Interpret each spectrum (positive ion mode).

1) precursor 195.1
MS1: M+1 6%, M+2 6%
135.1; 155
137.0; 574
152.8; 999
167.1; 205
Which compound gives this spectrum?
Tentative composition C8H11N4O2+. The call may need more than this one scan. Observed at 3.2 min. Energy setting: 35.

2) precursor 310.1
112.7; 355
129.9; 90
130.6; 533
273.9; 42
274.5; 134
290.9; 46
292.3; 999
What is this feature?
Tentative composition C12H24NO8+. The call may need more than this one scan. The spectrum may be mixed. Observed at 3.3 min. Energy setting: 35.

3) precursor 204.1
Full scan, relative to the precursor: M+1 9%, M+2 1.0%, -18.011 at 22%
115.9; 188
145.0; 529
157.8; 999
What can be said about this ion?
Tentative composition C8H14NO5+. The call may need more than this one scan. Observed at 5.5 min. Energy setting: 35.

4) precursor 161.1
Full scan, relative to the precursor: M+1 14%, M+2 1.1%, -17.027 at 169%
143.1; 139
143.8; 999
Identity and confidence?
Tentative composition C10H13N2+. The call may need more than this one scan. Observed at 7.6 min. Energy setting: 35.

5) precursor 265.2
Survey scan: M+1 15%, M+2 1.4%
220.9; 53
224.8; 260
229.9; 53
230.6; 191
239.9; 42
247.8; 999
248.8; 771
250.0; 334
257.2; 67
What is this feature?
Tentative composition C14H21N2O3+. The call may need more than this one scan. Observed at 9.8 min. Energy setting: 35.

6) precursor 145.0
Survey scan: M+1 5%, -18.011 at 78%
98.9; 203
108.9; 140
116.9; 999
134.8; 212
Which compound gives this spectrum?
Tentative composition C6H9O4+. The call may need more than this one scan. Observed at 14.7 min. Energy setting: 35.

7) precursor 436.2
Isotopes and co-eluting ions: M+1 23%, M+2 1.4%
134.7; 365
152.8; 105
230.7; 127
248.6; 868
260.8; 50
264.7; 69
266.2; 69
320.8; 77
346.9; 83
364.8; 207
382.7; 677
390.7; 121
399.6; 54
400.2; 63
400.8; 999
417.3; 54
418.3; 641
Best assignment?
Tentative composition C19H34NO10+. The call may need more than this one scan. Observed at 17.4 min. Energy setting: 35.

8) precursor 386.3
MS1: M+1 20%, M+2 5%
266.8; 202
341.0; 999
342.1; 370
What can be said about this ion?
Likely multiply charged ion. This ion alone may not settle the call. Observed at 67.8 min. Energy setting: 35.

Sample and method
Organism listed for the study: Solanum lycopersicum
Acquired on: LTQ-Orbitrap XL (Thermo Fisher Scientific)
Sample metadata: organism: Solanum lycopersicum; cultivar: Micro-Tom; dev stage: stage 2 fruit; tissue: fruit; ecotype: Micro-Tom
Study: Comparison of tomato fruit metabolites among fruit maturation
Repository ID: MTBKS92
